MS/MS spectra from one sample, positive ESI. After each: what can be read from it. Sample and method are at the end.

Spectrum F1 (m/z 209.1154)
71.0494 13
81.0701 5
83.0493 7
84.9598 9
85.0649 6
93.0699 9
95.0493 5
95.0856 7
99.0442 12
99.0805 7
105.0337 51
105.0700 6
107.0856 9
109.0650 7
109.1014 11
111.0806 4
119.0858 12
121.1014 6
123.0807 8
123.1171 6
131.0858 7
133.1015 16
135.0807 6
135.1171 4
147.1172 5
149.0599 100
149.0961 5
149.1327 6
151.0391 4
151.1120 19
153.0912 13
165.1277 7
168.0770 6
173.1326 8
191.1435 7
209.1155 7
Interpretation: Best ion formula, uncertain: C10H18NaO3+. The call may need more than this one scan. Elutes at 3.5 min.

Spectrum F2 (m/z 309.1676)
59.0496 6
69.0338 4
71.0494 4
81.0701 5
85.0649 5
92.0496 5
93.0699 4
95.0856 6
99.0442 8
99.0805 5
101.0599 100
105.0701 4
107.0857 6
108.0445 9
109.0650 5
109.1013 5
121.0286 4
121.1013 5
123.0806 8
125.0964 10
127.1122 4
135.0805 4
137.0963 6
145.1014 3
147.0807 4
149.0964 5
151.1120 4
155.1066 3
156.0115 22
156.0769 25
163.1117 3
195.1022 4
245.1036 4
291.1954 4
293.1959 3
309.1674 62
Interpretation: Fragments with one fitting formula: 156.0769 C6H10N3O2+, 137.0963 C9H13O+, 125.0964 C8H13O+, 123.0806 C8H11O+, 121.1013 C9H13+, 109.1013 C8H13+, 108.0445 C6H6NO+, 107.0857 C8H11+, 101.0599 C5H9O2+, 99.0805 C6H11O+, 99.0442 C5H7O2+, 95.0856 C7H11+, 85.0649 C5H9O+, 59.0496 C3H7O+. No confident formula. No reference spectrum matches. Elutes at 3.4 min.

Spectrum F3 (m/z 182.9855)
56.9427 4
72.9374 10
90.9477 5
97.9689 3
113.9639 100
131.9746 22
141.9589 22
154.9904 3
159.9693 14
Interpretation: Likely inorganic or metal-containing ion. (p = 0.80). Elutes at 3.4 min.

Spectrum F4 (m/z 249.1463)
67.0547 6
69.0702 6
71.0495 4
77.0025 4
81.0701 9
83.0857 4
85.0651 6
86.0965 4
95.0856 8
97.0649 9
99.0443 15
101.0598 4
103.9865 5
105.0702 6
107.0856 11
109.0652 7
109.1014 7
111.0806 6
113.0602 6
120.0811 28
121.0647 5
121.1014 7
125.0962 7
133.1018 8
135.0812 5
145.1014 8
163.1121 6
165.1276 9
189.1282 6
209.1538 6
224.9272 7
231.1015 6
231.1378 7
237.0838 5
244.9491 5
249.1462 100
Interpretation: Fragments with one fitting formula: 165.1276 C11H17O+, 125.0962 C8H13O+, 121.1014 C9H13+, 113.0602 C6H9O2+, 111.0806 C7H11O+, 109.1014 C8H13+, 109.0652 C7H9O+, 107.0856 C8H11+, 101.0598 C5H9O2+, 99.0443 C5H7O2+, 97.0649 C6H9O+, 95.0856 C7H11+, 86.0965 C5H12N+, 85.0651 C5H9O+, 83.0857 C6H11+, 81.0701 C6H9+, 71.0495 C4H7O+, 69.0702 C5H9+, 67.0547 C5H7+. Often a marker: 86.0965 (leucine or isoleucine immonium); isomers are possible. No confident formula. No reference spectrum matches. Elutes at 3.4 min.

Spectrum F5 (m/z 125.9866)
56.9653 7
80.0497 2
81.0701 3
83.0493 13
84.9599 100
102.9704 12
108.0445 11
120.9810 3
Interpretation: Likely calcium adduct ion: CaC3H4NO2+. (p = 0.65). Elutes at 3.4 min.

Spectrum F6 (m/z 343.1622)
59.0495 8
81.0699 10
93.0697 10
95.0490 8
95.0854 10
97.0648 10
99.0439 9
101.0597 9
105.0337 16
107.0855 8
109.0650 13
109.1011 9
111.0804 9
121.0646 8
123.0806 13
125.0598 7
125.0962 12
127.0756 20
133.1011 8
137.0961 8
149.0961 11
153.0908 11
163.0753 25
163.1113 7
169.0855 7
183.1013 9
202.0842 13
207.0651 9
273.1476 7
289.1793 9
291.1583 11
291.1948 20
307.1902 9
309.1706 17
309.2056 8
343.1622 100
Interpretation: Ion C17H24N2NaO4+, likely [M+Na]+ of C17H24N2O4; structure open. Another ion of the same compound would help confirm this. (p = 0.75). Elutes at 3.3 min.
Fragment ions: 343.1622 C17H24N2NaO4+ (precursor); 207.0651 C11H11O4+; 202.0842 C10H13NNaO2+; 183.1013 C10H15O3+; 169.0855 C9H13O3+; 163.1113 C11H15O+; 163.0753 C10H11O2+; 153.0908 C9H13O2+; 149.0961 C10H13O+; 137.0961 C9H13O+; 133.1011 C10H13+; 127.0756 C7H11O2+; 125.0962 C8H13O+; 125.0598 C7H9O2+; 123.0806 C8H11O+; 121.0646 C8H9O+; 111.0804 C7H11O+; 109.1011 C8H13+; 109.0650 C7H9O+; 107.0855 C8H11+; 105.0337 C7H5O+; 101.0597 C5H9O2+; 99.0439 C5H7O2+; 97.0648 C6H9O+; 95.0854 C7H11+; 95.0490 C6H7O+; 93.0697 C7H9+; 81.0699 C6H9+; 59.0495 C3H7O+

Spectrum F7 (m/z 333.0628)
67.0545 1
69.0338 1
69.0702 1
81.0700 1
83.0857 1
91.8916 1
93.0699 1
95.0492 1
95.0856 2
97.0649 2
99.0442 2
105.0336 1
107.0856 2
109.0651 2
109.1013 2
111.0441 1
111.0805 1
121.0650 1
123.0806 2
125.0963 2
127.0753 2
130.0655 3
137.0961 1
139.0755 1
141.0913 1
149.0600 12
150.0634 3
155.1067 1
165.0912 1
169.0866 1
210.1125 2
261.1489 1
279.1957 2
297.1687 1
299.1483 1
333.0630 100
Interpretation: Tentatively Sulfadimethoxine, COc1cc(NS(=O)(=O)c2ccc(N)cc2)nc(OC)n1 (C12H14N4O4S, [M+Na]+). Likely class: Benzene and substituted derivatives. Another ion of the same compound would help confirm this. (p = 0.70). Elutes at 3.4 min.
Fragment ions: 333.0630 C12H14N4NaO4S+ (precursor); 169.0866 C9H13O3+; 165.0912 C10H13O2+; 149.0600 C9H9O2+; 141.0913 C8H13O2+; 139.0755 C8H11O2+; 137.0961 C9H13O+; 130.0655 C9H8N+; 127.0753 C7H11O2+; 125.0963 C8H13O+; 123.0806 C8H11O+; 121.0650 C8H9O+; 111.0805 C7H11O+; 111.0441 C6H7O2+; 109.1013 C8H13+; 109.0651 C7H9O+; 107.0856 C8H11+; 105.0336 C7H5O+; 99.0442 C5H7O2+; 97.0649 C6H9O+; 95.0856 C7H11+; 95.0492 C6H7O+; 93.0699 C7H9+; 83.0857 C6H11+; 81.0700 C6H9+; 69.0702 C5H9+; 69.0338 C4H5O+; 67.0545 C5H7+

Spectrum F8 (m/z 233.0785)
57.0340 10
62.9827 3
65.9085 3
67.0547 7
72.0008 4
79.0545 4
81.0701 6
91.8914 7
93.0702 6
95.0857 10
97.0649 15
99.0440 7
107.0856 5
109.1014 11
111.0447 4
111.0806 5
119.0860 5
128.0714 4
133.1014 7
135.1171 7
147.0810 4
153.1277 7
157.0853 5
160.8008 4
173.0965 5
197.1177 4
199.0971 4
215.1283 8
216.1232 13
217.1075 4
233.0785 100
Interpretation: Best ion formula, uncertain: C11H14NaO4+. (p = 0.58). Elutes at 3.4 min.
Fragment ions: 233.0785 C11H14NaO4+ (precursor); 157.0853 C8H13O3+ (C3HNaO lost); 147.0810 C10H11O+ (CH3NaO3 lost); 119.0860 C9H11+; 111.0806 C7H11O+; 111.0447 C6H7O2+; 109.1014 C8H13+; 107.0856 C8H11+; 99.0440 C5H7O2+; 97.0649 C6H9O+; 95.0857 C7H11+; 93.0702 C7H9+; 81.0701 C6H9+; 79.0545 C6H7+; 67.0547 C5H7+; 57.0340 C3H5O+

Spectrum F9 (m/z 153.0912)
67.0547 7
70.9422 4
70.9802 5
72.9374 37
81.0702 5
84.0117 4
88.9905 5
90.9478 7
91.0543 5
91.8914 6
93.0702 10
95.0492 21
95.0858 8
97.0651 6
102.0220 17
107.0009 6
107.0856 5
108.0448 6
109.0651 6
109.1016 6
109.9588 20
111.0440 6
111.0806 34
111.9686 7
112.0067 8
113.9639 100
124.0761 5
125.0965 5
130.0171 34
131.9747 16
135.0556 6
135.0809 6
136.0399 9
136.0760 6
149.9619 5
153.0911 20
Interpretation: Composition C9H13O2+; not identified further. This scan alone may not settle the call. Much of the strong signal is not assigned to this ion. Elutes at 3.4 min.

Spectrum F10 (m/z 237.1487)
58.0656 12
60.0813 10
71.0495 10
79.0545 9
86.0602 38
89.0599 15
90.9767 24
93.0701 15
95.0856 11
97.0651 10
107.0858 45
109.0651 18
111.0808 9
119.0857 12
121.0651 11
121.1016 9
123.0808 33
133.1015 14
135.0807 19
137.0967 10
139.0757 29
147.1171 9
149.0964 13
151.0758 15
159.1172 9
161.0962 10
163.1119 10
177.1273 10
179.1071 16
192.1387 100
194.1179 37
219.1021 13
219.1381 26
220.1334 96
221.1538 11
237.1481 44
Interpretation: Ion C14H21O3+, likely [M+H]+ of C14H20O3; structure open. (p = 0.79). Elutes at 3.4 min.
Fragment ions: 237.1481 C14H21O3+ (precursor); 219.1381 C14H19O2+ (H2O lost); 179.1071 C11H15O2+ (C3H6O lost); 177.1273 C12H17O+ (C2H4O2 lost); 163.1119 C11H15O+ (C3H6O2 lost); 161.0962 C11H13O+ (C3H8O2 lost); 159.1172 C12H15+ (C2H6O3 lost); 151.0758 C9H11O2+ (C5H10O lost); 149.0964 C10H13O+ (C4H8O2 lost); 147.1171 C11H15+ (C3H6O3 lost); 139.0757 C8H11O2+ (C6H10O lost); 137.0967 C9H13O+; 135.0807 C9H11O+; 133.1015 C10H13+; 123.0808 C8H11O+; 121.1016 C9H13+; 121.0651 C8H9O+; 119.0857 C9H11+; 111.0808 C7H11O+; 109.0651 C7H9O+; 107.0858 C8H11+; 97.0651 C6H9O+; 95.0856 C7H11+; 93.0701 C7H9+; 79.0545 C6H7+; 71.0495 C4H7O+
Possible structures for C14H20O3 [M+H]+ (probability): 0.24 CC(=O)C=C(C)C12OOC(C=C1C)CC2(C)C; 0.76 other

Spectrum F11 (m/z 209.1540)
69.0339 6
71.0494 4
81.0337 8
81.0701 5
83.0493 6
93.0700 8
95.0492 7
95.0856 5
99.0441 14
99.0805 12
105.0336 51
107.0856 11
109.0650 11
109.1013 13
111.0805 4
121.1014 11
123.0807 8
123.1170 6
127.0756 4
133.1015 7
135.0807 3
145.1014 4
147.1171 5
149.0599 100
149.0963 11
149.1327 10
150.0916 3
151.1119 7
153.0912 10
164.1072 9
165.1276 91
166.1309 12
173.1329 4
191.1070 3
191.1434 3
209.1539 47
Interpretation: Ion C13H21O2+, likely [M+H]+ of C13H20O2; structure open. (p = 0.89). Elutes at 3.4 min.
Fragment ions: 209.1539 C13H21O2+ (precursor); 165.1276 C11H17O+ (C2H4O lost); 153.0912 C9H13O2+ (C4H8 lost); 151.1119 C10H15O+ (C3H6O lost); 149.1327 C11H17+ (C2H4O2 lost); 149.0963 C10H13O+ (C3H8O lost); 147.1171 C11H15+ (C2H6O2 lost); 133.1015 C10H13+ (C3H8O2 lost); 127.0756 C7H11O2+ (C6H10 lost); 123.1170 C9H15+ (C4H6O2 lost); 123.0807 C8H11O+ (C5H10O lost); 121.1014 C9H13+ (C4H8O2 lost); 111.0805 C7H11O+ (C6H10O lost); 109.1013 C8H13+; 109.0650 C7H9O+; 107.0856 C8H11+; 105.0336 C7H5O+; 99.0805 C6H11O+; 99.0441 C5H7O2+; 95.0856 C7H11+; 95.0492 C6H7O+; 93.0700 C7H9+; 83.0493 C5H7O+; 81.0701 C6H9+; 81.0337 C5H5O+; 71.0494 C4H7O+; 69.0339 C4H5O+

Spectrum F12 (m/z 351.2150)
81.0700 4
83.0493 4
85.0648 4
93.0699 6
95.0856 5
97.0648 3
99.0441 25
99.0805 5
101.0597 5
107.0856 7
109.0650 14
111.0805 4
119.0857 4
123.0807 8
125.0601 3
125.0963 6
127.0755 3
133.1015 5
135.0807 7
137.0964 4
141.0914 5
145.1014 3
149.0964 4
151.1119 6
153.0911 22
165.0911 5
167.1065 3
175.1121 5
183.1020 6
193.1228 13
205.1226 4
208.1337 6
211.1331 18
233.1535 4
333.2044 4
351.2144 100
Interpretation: Mass differences fit H2O to 333.2044. Fragments with one fitting formula: 151.1119 C10H15O+, 149.0964 C10H13O+, 145.1014 C11H13+, 141.0914 C8H13O2+, 137.0964 C9H13O+, 135.0807 C9H11O+, 133.1015 C10H13+, 127.0755 C7H11O2+, 125.0963 C8H13O+, 125.0601 C7H9O2+, 123.0807 C8H11O+, 119.0857 C9H11+, 111.0805 C7H11O+, 109.0650 C7H9O+, 107.0856 C8H11+, 101.0597 C5H9O2+, 99.0805 C6H11O+, 99.0441 C5H7O2+, 97.0648 C6H9O+, 95.0856 C7H11+, 93.0699 C7H9+, 85.0648 C5H9O+, 83.0493 C5H7O+, 81.0700 C6H9+. No confident formula. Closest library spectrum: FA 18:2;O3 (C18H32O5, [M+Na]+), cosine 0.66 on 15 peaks; too weak to name it. Elutes at 3.5 min.

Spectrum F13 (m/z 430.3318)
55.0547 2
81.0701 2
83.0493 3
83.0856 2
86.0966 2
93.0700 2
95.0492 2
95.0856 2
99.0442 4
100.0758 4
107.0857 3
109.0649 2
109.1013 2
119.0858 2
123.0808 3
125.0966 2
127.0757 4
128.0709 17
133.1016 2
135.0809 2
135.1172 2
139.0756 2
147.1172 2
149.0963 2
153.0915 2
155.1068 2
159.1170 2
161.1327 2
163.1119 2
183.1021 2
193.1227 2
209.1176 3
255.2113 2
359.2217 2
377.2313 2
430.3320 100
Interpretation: Composition C27H44NO3+; not identified further. This scan alone may not settle the call. (p = 0.92). Elutes at 3.5 min.
Fragment ions: 430.3320 C27H44NO3+ (precursor); 255.2113 C19H27+; 209.1176 C12H17O3+; 193.1227 C12H17O2+; 183.1021 C10H15O3+; 163.1119 C11H15O+; 161.1327 C12H17+; 159.1170 C12H15+; 155.1068 C9H15O2+; 153.0915 C9H13O2+; 149.0963 C10H13O+; 147.1172 C11H15+; 139.0756 C8H11O2+; 135.1172 C10H15+; 135.0809 C9H11O+; 133.1016 C10H13+; 128.0709 C6H10NO2+; 127.0757 C7H11O2+; 125.0966 C8H13O+; 123.0808 C8H11O+; 119.0858 C9H11+; 109.1013 C8H13+; 109.0649 C7H9O+; 107.0857 C8H11+; 100.0758 C5H10NO+; 99.0442 C5H7O2+; 95.0856 C7H11+; 95.0492 C6H7O+; 93.0700 C7H9+; 86.0966 C5H12N+; 83.0856 C6H11+; 83.0493 C5H7O+; 81.0701 C6H9+; 55.0547 C4H7+

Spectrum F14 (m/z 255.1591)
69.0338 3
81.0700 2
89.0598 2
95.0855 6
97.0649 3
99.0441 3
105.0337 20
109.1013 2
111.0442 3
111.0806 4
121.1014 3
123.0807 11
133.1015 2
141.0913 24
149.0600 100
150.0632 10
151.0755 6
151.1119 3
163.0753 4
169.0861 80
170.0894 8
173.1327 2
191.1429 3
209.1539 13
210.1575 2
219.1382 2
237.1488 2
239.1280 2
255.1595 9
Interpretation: Ion C14H23O4+, likely [M+H]+ of C14H22O4; structure open. (p = 0.94). Elutes at 3.3 min.
Fragment ions: 255.1595 C14H23O4+ (precursor); 209.1539 C13H21O2+ (CH2O2 lost); 169.0861 C9H13O3+ (C5H10O lost); 151.0755 C9H11O2+; 141.0913 C8H13O2+; 123.0807 C8H11O+; 111.0806 C7H11O+; 105.0337 C7H5O+; 95.0855 C7H11+

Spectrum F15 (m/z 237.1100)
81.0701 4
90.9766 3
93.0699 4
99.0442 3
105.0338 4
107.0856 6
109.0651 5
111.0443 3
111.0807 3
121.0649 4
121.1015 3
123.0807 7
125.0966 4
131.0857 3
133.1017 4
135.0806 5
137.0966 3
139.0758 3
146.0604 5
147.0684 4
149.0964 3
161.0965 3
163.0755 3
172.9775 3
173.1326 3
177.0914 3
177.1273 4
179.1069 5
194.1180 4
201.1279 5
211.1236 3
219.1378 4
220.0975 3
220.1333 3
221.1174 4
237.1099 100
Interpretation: A weak lead: FA 11:2;O2, C11H18O4, [M+Na]+. Another ion of the same compound would help confirm this. (p = 0.57). Elutes at 3.3 min.
Fragment ions: 237.1099 C11H18NaO4+ (precursor); 179.1069 C11H15O2+ (H3NaO2 lost); 177.0914 C11H13O2+ (H5NaO2 lost); 163.0755 C10H11O2+ (CH7NaO2 lost); 161.0965 C11H13O+ (H5NaO3 lost); 149.0964 C10H13O+ (CH5NaO3 lost); 139.0758 C8H11O2+ (C3H7NaO2 lost); 137.0966 C9H13O+; 135.0806 C9H11O+; 133.1017 C10H13+; 131.0857 C10H11+; 125.0966 C8H13O+; 123.0807 C8H11O+; 121.1015 C9H13+; 121.0649 C8H9O+; 111.0807 C7H11O+; 111.0443 C6H7O2+; 109.0651 C7H9O+; 107.0856 C8H11+; 105.0338 C7H5O+; 99.0442 C5H7O2+; 93.0699 C7H9+; 81.0701 C6H9+

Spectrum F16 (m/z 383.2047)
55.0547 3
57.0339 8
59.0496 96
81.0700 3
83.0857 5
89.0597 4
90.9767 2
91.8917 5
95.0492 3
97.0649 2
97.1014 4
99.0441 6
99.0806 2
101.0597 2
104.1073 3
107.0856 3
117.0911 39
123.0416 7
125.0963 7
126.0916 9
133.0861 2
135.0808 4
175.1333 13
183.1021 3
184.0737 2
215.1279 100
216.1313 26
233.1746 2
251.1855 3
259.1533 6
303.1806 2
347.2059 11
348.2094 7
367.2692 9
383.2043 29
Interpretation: Ion C18H32NaO7+, likely [M+Na]+ of C18H32O7; structure open. Another ion of the same compound would help confirm this. (p = 0.89). Elutes at 3.4 min.
Fragment ions: 383.2043 C18H32NaO7+ (precursor); 347.2059 C17H31O7+ (CHNa lost); 215.1279 C11H19O4+; 175.1333 C9H19O3+; 125.0963 C8H13O+; 123.0416 C5H8NaO2+; 117.0911 C6H13O2+; 99.0441 C5H7O2+; 83.0857 C6H11+; 59.0496 C3H7O+; 57.0339 C3H5O+

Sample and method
Sample origin: Homo sapiens
Acquired on: Q Exactive
Study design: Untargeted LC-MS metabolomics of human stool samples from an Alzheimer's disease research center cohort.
Material: stool
Data set: U19 Stanford ADRC Samples
